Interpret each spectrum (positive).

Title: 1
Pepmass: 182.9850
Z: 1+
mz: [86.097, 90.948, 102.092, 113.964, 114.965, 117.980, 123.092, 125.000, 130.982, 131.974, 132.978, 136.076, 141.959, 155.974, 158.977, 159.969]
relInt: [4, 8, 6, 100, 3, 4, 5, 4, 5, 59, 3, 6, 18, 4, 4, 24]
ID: Reads as inorganic or metal-containing ion. RT = 36 s

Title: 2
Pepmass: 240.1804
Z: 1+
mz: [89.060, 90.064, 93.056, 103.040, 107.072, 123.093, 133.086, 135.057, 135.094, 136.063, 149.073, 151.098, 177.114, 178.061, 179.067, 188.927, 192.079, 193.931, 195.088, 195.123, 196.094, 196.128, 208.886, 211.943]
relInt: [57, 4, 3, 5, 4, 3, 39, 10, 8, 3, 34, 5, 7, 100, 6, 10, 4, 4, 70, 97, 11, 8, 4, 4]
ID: Tentative composition C10H26NO5+. Some main peaks are unassigned, so the spectrum may be mixed. RT = 36 s

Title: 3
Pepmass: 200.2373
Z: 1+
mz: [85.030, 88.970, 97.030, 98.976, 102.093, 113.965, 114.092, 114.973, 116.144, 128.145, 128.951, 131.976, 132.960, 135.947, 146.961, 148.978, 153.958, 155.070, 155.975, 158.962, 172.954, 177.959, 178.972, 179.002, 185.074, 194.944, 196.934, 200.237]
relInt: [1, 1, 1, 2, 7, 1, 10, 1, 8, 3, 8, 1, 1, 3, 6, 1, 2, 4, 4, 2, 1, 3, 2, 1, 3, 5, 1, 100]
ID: Tentative composition C13H30N+. This scan alone may not settle the call. RT = 38 s

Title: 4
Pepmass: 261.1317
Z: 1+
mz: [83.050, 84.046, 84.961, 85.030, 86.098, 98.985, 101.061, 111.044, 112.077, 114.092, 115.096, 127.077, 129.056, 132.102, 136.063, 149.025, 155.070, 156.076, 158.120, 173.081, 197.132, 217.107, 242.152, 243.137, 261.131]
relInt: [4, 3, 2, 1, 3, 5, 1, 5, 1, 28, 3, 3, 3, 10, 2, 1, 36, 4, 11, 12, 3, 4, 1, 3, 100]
ann: ["C5H7O+", null, null, null, null, null, null, "C6H7O2+", null, null, null, null, null, null, null, null, null, null, null, null, null, null, null, null, "precursor"]
ID: Likely formula C10H22O6 ([M+Na]+, ion C10H22NaO6+). This ion alone may not settle the call. RT = 39 s

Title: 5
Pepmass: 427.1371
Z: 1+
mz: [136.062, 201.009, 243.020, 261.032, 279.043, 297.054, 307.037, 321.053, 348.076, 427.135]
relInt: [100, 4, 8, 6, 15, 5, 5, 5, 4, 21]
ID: Tentative composition C18H28KO9+. This ion alone may not settle the call. Some main peaks are unassigned, so the spectrum may be mixed. RT = 43 s

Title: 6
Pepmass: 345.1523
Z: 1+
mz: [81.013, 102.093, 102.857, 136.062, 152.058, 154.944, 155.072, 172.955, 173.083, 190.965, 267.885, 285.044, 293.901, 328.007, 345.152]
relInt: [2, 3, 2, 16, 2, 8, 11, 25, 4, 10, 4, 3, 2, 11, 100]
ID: Tentative composition C14H26NaO8+. This ion alone may not settle the call. RT = 43 s

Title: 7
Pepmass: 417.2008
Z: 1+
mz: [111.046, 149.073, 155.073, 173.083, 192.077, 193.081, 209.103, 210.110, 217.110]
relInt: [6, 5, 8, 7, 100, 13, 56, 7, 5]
ann: [null, null, null, null, "C9H10N3O2+", null, "C9H13N4O2+", "C7H12N7O+", null]
ID: Tentative composition C18H25N8O4+. This ion alone may not settle the call. RT = 44 s

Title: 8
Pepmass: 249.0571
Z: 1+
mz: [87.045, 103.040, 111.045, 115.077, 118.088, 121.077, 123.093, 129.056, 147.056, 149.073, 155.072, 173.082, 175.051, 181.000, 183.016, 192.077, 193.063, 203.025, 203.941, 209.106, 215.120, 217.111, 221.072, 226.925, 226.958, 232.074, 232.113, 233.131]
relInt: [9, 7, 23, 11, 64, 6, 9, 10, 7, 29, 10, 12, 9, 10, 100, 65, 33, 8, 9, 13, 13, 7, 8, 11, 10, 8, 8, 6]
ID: Probably not a sample metabolite as such: calcium adduct ion, CaC7H17N2O3S+. RT = 45 s

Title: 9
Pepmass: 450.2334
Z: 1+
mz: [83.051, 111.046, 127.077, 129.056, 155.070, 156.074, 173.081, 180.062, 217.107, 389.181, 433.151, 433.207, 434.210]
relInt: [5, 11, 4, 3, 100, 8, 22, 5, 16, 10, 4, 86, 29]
ann: [null, null, null, null, null, null, null, null, "C10H17O5+", "C18H29O9+", null, "C20H33O10+", null]
ID: Likely 1,4,7,14,17,20-hexaoxacyclohexacosane-8,13,21,26-tetrone, O=C1CCCCC(=O)OCCOCCOC(=O)CCCCC(=O)OCCOCCO1 (C20H32O10, [M+NH4]+). RT = 47 s.
Structure candidates for C20H32O10 [M+NH4]+, most likely first: 0.74 1,4,7,14,17,20-hexaoxacyclohexacosane-8,13,21,26-tetrone, O=C1CCCCC(=O)OCCOCCOC(=O)CCCCC(=O)OCCOCCO1 | 0.26 something else

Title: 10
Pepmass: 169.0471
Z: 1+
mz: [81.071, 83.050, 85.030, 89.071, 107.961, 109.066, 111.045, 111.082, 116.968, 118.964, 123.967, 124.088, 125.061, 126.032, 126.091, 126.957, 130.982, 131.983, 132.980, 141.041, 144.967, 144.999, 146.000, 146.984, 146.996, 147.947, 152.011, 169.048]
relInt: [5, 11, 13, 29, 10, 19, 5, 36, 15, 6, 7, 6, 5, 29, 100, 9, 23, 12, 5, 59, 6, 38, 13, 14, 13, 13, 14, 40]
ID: Tentative composition C6H10NaO4+. This scan alone may not settle the call. Some main peaks are unassigned, so the spectrum may be mixed. RT = 48 s

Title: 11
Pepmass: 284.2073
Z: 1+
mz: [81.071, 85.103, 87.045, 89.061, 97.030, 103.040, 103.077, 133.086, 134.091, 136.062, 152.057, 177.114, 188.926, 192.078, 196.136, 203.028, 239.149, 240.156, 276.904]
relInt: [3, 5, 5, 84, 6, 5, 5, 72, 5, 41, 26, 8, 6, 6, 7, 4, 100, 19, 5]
ann: [null, null, null, null, "C5H5O2+", "C4H7O3+", null, "C6H13O3+", null, null, "C4H10NO5+", null, null, null, null, null, "C10H23O6+", null, null]
ID: Tentative composition C12H30NO6+. This scan alone may not settle the call. RT = 49 s

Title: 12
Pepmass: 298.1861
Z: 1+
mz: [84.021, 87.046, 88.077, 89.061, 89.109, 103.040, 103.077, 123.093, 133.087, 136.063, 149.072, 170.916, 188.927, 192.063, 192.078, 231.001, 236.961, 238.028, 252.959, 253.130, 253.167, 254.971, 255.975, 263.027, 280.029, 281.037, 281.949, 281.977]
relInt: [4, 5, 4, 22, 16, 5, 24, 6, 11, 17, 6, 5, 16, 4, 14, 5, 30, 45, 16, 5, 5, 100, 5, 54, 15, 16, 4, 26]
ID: Likely formula C12H24O7 ([M+NH4]+, ion C12H28NO7+). Some main peaks are unassigned, so the spectrum may be mixed. RT = 50 s

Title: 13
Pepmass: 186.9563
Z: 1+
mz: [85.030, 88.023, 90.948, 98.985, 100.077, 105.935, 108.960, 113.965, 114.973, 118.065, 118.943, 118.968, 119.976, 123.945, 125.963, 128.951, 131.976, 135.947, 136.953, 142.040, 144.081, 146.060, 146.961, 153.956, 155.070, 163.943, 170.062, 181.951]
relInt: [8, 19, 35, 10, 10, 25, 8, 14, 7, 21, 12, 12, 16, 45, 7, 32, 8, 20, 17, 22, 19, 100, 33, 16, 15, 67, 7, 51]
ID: Reads as inorganic or metal-containing ion. RT = 50 s

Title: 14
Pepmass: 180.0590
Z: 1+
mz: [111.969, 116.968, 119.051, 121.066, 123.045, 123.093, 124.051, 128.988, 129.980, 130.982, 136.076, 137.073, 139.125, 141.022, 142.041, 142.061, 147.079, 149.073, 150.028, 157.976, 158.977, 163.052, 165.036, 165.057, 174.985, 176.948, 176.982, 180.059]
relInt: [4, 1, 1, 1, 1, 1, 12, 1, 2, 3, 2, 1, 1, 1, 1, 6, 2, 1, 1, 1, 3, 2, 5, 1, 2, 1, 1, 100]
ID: No annotation. RT = 51 s

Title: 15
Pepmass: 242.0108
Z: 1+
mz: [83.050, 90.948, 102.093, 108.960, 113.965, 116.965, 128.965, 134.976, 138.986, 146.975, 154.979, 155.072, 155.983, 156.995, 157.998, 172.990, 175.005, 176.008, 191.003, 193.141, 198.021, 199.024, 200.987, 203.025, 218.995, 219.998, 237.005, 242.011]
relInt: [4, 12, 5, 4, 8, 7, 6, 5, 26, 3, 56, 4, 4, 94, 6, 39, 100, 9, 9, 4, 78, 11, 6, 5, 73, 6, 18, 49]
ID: Probably not a sample metabolite as such: iron adduct ion, FeC8H12NO4+. RT = 53 s

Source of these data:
Organism: Homo sapiens
MS platform: Q Exactive
Study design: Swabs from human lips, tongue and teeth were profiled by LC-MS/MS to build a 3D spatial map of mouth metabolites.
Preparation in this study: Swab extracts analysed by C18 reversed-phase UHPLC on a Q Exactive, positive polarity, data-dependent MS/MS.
Method: C18 RP-UHPLC, Q Exactive, positive mode
Material: mouth swab
Project: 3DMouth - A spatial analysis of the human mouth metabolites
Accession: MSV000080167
